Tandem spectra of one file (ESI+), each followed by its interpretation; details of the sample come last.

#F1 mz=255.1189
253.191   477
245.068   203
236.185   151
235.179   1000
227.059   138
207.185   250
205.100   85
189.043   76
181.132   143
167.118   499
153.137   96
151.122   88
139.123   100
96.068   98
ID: Unassigned. Observed at 209 s.

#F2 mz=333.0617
333.062   430 = precursor
331.152   113
327.138   122
285.123   456
257.127   625
243.113   297
229.132   156
215.021   101
209.068   294
191.058   193
181.048   104
150.063   129
149.059   1000 = C9H9O2+ loss of C3H5N4NaO2S
105.034   326 = C7H5O+
ID: Tentatively Sulfadimethoxine, COc1cc(NS(=O)(=O)c2ccc(N)cc2)nc(OC)n1 or a related isomer (C12H14N4O4S, [M+Na]+). This scan alone may not settle the call. Observed at 232 s.
Chance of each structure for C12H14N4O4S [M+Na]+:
Sulfadimethoxine, COc1cc(NS(=O)(=O)c2ccc(N)cc2)nc(OC)n1: 0.23
not listed: 0.77

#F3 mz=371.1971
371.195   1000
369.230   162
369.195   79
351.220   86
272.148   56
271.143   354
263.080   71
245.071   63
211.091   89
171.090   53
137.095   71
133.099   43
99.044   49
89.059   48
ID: Small ions: 89.059 C4H9O2+. Observed at 211 s.

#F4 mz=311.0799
311.080   185 = precursor
245.103   122 = C12H13N4O2+ loss of H2O2S
230.079   50
218.022   87 = C6H8N3O4S+ loss of C6H7N
173.057   95
157.079   63
156.076   1000 = C6H10N3O2+ loss of C6H5NO2S
156.011   419 = C6H6NO2S+ loss of C6H9N3O2
155.068   86
154.061   119 = C6H8N3O2+ loss of C6H7NO2S
108.044   409 = C6H6NO+
92.050   232 = C6H6N+
ID: [M+H]+ of C12H14N4O4S, probably Sulfadimethoxine, COc1cc(NS(=O)(=O)c2ccc(N)cc2)nc(OC)n1. Class: Benzene and substituted derivatives. Observed at 231 s.
Chance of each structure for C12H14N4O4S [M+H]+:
Sulfadimethoxine, COc1cc(NS(=O)(=O)c2ccc(N)cc2)nc(OC)n1: 0.79
sulphamoprine, COc1cc(OC)nc(NS(=O)(=O)c2ccc(N)cc2)n1: 0.09
Sulfadoxine, COc1ncnc(NS(=O)(=O)c2ccc(N)cc2)c1OC: 0.05
not listed: 0.07

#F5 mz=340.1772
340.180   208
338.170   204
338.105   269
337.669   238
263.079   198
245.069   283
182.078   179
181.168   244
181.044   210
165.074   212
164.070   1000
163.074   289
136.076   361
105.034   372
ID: No annotation. Observed at 208 s.

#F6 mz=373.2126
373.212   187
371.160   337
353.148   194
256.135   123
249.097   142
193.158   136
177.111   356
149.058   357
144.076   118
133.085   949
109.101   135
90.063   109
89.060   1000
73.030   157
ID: Small ions: 144.076 C5H10N3O2+, 109.101 C8H13+, 89.060 C4H9O2+. Commonly read as 89.060 (polyethylene glycol unit), though other structures fit. Observed at 215 s.

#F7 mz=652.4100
652.411   151 = precursor
636.386   100
635.384   203 = C28H59O15+ loss of NH3
465.182   71
379.181   101
338.108   165
337.104   983
307.150   115
221.137   106 = C10H21O5+
177.111   446 = C8H17O4+
175.095   77 = C8H15O4+
134.089   92
133.085   1000 = C6H13O3+
89.060   629 = C4H9O2+
ID: Tentatively HO-PEG14-OH, OCCOCCOCCOCCOCCOCCOCCOCCOCCOCCOCCOCCOCCOCCO (C28H58O15, [M+NH4]+). Observed at 208 s.
Chance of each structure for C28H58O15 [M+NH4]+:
HO-PEG14-OH, OCCOCCOCCOCCOCCOCCOCCOCCOCCOCCOCCOCCOCCOCCO: 0.60
not listed: 0.40

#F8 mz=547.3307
338.107   51
337.104   246
319.105   62
307.151   48
267.156   53
259.144   42
249.112   60 = C14H17O4+
181.048   44 = C9H9O4+
177.112   317 = C8H17O4+
134.089   71
133.085   1000 = C6H13O3+
90.064   45
89.060   771 = C4H9O2+
87.044   66 = C4H7O2+
ID: [M+H]+ of C24H50O13, probably dodecaethylene glycol, OCCOCCOCCOCCOCCOCCOCCOCCOCCOCCOCCOCCO. Class: Organooxygen compounds. Observed at 198 s.
Chance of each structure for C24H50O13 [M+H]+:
dodecaethylene glycol, OCCOCCOCCOCCOCCOCCOCCOCCOCCOCCOCCOCCO: 0.77
not listed: 0.23

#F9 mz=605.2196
605.219   1000 = precursor
590.193   20 = C27H35NaO13+•
496.157   14
495.154   46
445.182   31
365.135   24 = C20H22NaO5+
363.124   17 = C13H24NaO10+
337.103   15 = C18H18NaO5+
320.102   14
291.120   44 = C14H20NaO5+
251.120   15
250.115   35
249.111   143 = C14H17O4+
167.068   26 = C7H12NaO3+
ID: Tentatively COc1cc(C2c3c(cc(OC)c(OC)c3O)CC(CO)C2COC2OC(CO)C(O)C(O)C2O)cc(OC)c1O or a related isomer (C28H38O13, [M+Na]+). Observed at 188 s.
Chance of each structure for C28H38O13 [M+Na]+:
Lyoniresinol 9'-glucoside, COc1cc(C2c3c(cc(OC)c(O)c3OC)CC(CO)C2COC2OC(CO)C(O)C(O)C2O)cc(OC)c1O: 0.30
Lyoniresinol 9-glucoside, COc1cc(C2c3c(cc(OC)c(O)c3OC)CC(COC3OC(CO)C(O)C(O)C3O)C2CO)cc(OC)c1O: 0.13
COc1cc(C2c3c(cc(OC)c(OC)c3O)CC(CO)C2COC2OC(CO)C(O)C(O)C2O)cc(OC)c1O: 0.08
COc1cc(C2c3cc(OC)c(OC4OC(CO)C(O)C(O)C4O)c(OC)c3CC(CO)C2CO)cc(OC)c1O: 0.08
not listed: 0.41

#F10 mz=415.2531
415.247   137
413.223   185
413.175   99
259.084   96
249.065   180
241.106   78
239.127   198
233.079   94
231.056   173
213.042   122
186.110   100
177.112   146 = C8H17O4+
133.086   703 = C6H13O3+
89.060   1000 = C4H9O2+
ID: [M+H]+ of C18H38O10, probably Nonaethylene glycol, OCCOCCOCCOCCOCCOCCOCCOCCOCCO. Observed at 179 s.
Chance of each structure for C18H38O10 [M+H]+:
Nonaethylene glycol, OCCOCCOCCOCCOCCOCCOCCOCCOCCO: 0.78
not listed: 0.22

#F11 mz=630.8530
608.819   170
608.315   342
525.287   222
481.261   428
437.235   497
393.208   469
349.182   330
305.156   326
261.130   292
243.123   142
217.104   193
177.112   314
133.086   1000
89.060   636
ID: Small ions: 89.060 C4H9O2+. Commonly read as 89.060 (polyethylene glycol unit), though other structures fit. Observed at 229 s.

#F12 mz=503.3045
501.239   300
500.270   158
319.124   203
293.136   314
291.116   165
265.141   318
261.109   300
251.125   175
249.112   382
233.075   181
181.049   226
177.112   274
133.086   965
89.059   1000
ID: [M+H]+ of C22H46O12, probably undecaethylene glycol, OCCOCCOCCOCCOCCOCCOCCOCCOCCOCCOCCO. Observed at 194 s.

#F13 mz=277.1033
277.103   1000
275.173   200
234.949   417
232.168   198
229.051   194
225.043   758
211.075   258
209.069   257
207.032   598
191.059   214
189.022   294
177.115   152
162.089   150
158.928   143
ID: Likely inorganic or metal-containing ion. This scan alone may not settle the call. Observed at 233 s.

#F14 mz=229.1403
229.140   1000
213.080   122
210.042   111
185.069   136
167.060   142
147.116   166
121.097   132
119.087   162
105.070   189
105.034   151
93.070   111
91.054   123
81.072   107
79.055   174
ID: Not annotated. Observed at 216 s.

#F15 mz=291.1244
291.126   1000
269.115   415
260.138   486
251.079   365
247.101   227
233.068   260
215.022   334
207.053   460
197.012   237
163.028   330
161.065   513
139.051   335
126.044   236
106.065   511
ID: Small ions: 106.065 C7H8N+. Observed at 189 s.

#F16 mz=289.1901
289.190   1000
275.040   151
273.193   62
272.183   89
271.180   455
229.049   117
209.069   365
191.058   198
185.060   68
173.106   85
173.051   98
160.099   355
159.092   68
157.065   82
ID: Ion formula probably C17H25N2O2+. Observed at 230 s.

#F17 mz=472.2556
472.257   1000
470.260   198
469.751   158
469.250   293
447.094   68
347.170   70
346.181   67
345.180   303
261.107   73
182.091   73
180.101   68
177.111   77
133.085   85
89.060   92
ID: Small ions: 89.060 C4H9O2+. Commonly read as 89.060 (polyethylene glycol unit), though other structures fit. Observed at 228 s.

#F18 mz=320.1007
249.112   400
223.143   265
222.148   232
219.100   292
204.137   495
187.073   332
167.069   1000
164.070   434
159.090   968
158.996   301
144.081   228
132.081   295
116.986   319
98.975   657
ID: Small ions: 144.081 C10H10N+, 132.081 C9H10N+. Observed at 186 s.

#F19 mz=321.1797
275.175   100 = C16H23N2O2+ loss of CH2O2
261.160   76 = C15H21N2O2+ loss of C2H4O2
233.164   83 = C14H21N2O+ loss of C3H4O3
196.096   265 = C10H14NO3+ loss of C7H11NO
194.081   95 = C10H12NO3+ loss of C7H13NO
178.086   380 = C10H12NO2+ loss of C7H13NO2
168.102   741 = C9H14NO2+ loss of C8H11NO2
166.086   81 = C9H12NO2+ loss of C8H13NO2
150.091   1000 = C9H12NO+ loss of C8H13NO3
148.076   159 = C9H10NO+ loss of C8H15NO3
136.075   762 = C8H10NO+ loss of C9H15NO3
126.091   305 = C7H12NO+ loss of C10H13NO3
108.080   744 = C7H10N+
83.086   154 = C6H11+
ID: C17H25N2O4+; most likely C17H24N2O4 as [M+H]+. No structure assigned. Observed at 234 s.

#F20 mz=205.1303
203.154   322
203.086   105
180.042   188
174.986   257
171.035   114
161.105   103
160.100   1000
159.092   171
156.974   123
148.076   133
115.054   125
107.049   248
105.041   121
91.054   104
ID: Ion formula probably C10H18N2NaO+. Another ion of the same compound would help confirm this. Much of the strong signal is not assigned to this ion. Observed at 218 s.

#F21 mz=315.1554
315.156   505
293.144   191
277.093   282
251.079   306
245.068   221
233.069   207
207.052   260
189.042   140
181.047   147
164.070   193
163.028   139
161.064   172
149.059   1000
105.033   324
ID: Ion formula probably C17H24NaO4+. Much of the strong signal is not assigned to this ion. Observed at 204 s.

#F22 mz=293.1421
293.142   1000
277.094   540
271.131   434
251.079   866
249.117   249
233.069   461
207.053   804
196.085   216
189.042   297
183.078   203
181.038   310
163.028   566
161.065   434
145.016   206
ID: Probably not a sample metabolite as such: calcium adduct ion, CaC15H25O3+. Observed at 199 s.

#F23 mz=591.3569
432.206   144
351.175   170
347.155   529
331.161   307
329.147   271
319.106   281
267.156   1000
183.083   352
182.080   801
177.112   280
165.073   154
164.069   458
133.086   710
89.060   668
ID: Ion formula C26H55O14+; adduct and structure open. This scan alone may not settle the call. Much of the strong signal is not assigned to this ion. Observed at 204 s.

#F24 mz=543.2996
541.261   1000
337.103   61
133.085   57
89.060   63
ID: Ion formula probably C24H47O13+. Much of the strong signal is not assigned to this ion. Observed at 191 s.

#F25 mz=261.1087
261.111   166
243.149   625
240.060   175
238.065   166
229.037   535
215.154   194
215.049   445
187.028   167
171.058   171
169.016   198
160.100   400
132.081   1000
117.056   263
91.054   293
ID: Small ions: 91.054 C7H7+. Commonly read as 91.054 (benzyl or tropylium), though other structures fit. Observed at 195 s.

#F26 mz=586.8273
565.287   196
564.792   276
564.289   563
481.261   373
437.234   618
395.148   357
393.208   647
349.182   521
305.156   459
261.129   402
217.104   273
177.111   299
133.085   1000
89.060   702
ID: Small ions: 89.060 C4H9O2+. Commonly read as 89.060 (polyethylene glycol unit), though other structures fit. Observed at 224 s.

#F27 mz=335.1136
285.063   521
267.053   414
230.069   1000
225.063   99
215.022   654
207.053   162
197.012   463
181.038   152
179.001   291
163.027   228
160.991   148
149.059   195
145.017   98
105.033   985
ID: Likely metal adduct ion. Observed at 223 s.

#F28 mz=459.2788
457.299   148
457.240   218
457.215   167
320.099   163
257.089   155
253.141   152
253.101   204
249.111   436 = C14H17O4+
233.075   253
227.124   172
177.112   173 = C8H17O4+
167.070   181 = C9H11O3+
133.086   635 = C6H13O3+
89.060   1000 = C4H9O2+
ID: [M+H]+ of C20H42O11, probably decaethylene glycol, OCCOCCOCCOCCOCCOCCOCCOCCOCCOCCO. Observed at 188 s.
Chance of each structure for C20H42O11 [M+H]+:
decaethylene glycol, OCCOCCOCCOCCOCCOCCOCCOCCOCCOCCO: 0.75
not listed: 0.25

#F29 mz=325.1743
323.191   101
323.146   417
307.200   136
305.136   148
200.093   102 = C9H14NO4+ loss of C7H11NO
183.084   81
182.080   496 = C9H12NO3+ loss of C7H13NO2
165.054   280 = C9H9O3+ loss of C7H16N2O2
164.069   384 = C9H10NO2+ loss of C7H15NO3
151.085   68 = C8H11N2O+ loss of C8H14O4
137.059   347 = C8H9O2+ loss of C8H16N2O3
136.075   1000 = C8H10NO+ loss of C8H15NO4
126.091   832 = C7H12NO+ loss of C9H13NO4
83.086   402 = C6H11+
ID: Ion formula probably C16H25N2O5+. This spectrum alone may not be enough to confirm it. Observed at 194 s.

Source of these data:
Source: Homo sapiens
Acquired on: impact
Material: Urine
Method: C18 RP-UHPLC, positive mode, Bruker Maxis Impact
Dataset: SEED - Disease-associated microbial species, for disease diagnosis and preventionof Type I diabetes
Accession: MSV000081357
